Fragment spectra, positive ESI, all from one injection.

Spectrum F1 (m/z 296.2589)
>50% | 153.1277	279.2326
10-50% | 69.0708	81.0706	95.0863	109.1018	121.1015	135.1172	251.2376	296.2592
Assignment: The ion is C18H34NO2+. A better scan would help confirm this. Confidence 0.98. Retention time: 15.2 min.
Peak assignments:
m/z 296.2592 precursor
m/z 279.2326 C18H31O2+ (loss of NH3)
m/z 251.2376 C17H31O+ (loss of CH3NO)
m/z 153.1277 C10H17O+ (loss of C8H17NO)
m/z 135.1172 C10H15+ (loss of C8H19NO2)
m/z 121.1015 C9H13+ (loss of C9H21NO2)
m/z 109.1018 C8H13+ (loss of C10H21NO2)
m/z 95.0863 C7H11+
m/z 81.0706 C6H9+
m/z 69.0708 C5H9+

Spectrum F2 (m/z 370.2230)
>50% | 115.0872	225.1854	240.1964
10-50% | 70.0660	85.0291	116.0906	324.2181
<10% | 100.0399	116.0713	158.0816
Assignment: Tentative composition C19H32NO6+. Confidence 0.57. Retention time: 15.4 min.
Peak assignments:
m/z 324.2181 C18H30NO4+ (loss of CH2O2)
m/z 240.1964 C14H26NO2+ (loss of C5H6O4)
m/z 225.1854 C14H25O2+ (loss of C5H7NO4)
m/z 158.0816 C7H12NO3+
m/z 116.0713 C5H10NO2+
m/z 100.0399 C4H6NO2+
m/z 85.0291 C4H5O2+
m/z 70.0660 C4H8N+

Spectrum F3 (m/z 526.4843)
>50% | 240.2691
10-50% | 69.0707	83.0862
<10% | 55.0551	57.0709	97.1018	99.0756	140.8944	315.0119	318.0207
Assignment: Tentative composition C32H64NO4+. Confidence 0.87. Retention time: 15.4 min.
Peak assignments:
m/z 240.2691 C16H34N+
m/z 83.0862 C6H11+
m/z 69.0707 C5H9+

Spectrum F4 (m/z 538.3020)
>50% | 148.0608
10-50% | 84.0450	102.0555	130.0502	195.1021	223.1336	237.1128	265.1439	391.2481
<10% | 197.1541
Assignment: Tentative formulas, best first: C28H44NO9+ (score 0.86, explains 83%). Assuming C28H44NO9+: assigned ions: 391.2481 C23H35O5+, 265.1439 C15H21O4+, 237.1128 C13H17O4+, 223.1336 C13H19O3+, 197.1541 C12H21O2+, 195.1021 C11H15O3+, 148.0608 C5H10NO4+, 130.0502 C5H8NO3+, 102.0555 C4H8NO2+, 84.0450 C4H6NO+. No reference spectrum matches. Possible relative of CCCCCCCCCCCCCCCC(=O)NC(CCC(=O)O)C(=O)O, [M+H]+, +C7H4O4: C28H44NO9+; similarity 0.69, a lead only. Retention time: 15.5 min.

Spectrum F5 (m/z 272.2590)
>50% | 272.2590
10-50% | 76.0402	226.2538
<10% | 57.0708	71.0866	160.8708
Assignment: C16H34NO2+; most likely C16H33NO2 as [M+H]+. No structure assigned. Confidence 0.89. Retention time: 15.6 min.
Peak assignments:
m/z 272.2590 precursor
m/z 226.2538 C15H32N+ (loss of CH2O2)
m/z 76.0402 C2H6NO2+ (loss of C14H28)
m/z 71.0866 C5H11+
m/z 57.0708 C4H9+
Structure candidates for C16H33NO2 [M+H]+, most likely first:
2-(tetradecylamino)acetic acid, CCCCCCCCCCCCCCNCC(=O)O, p=30%
none of these, p=70%

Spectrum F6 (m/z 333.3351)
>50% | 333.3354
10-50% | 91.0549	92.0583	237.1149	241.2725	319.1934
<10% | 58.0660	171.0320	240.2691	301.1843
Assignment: Tentative composition C23H42N+. What was isolated is the M+1 isotope of that ion. Retention time: 15.7 min.

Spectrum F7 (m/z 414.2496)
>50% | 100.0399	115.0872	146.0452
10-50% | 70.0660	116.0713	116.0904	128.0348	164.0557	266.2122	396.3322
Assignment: The ion is C21H36NO7+. This ion alone may not settle the call. Confidence 0.94. Retention time: 15.8 min.
Peak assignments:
m/z 266.2122 C16H28NO2+ (loss of C5H8O5)
m/z 164.0557 C5H10NO5+
m/z 146.0452 C5H8NO4+
m/z 128.0348 C5H6NO3+
m/z 116.0713 C5H10NO2+
m/z 100.0399 C4H6NO2+
m/z 70.0660 C4H8N+

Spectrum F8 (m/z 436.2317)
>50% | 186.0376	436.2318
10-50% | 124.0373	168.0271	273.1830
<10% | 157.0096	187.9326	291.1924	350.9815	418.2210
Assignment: Neutral losses: H2O to 418.2210. Tentative formulas, best first: C21H35NNaO7+ (score 0.31, explains 47%). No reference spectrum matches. Retention time: 15.8 min.

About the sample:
Source: Pseudomonas donghuensis
Acquired on: Q Exactive
Preparation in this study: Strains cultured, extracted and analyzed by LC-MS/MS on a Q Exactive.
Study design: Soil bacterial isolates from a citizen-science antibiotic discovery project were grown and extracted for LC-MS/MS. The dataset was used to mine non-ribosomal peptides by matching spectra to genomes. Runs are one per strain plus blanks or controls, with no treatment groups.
Strain: HYS
Title: Tiny Earth JGI strains Batch 1
Repository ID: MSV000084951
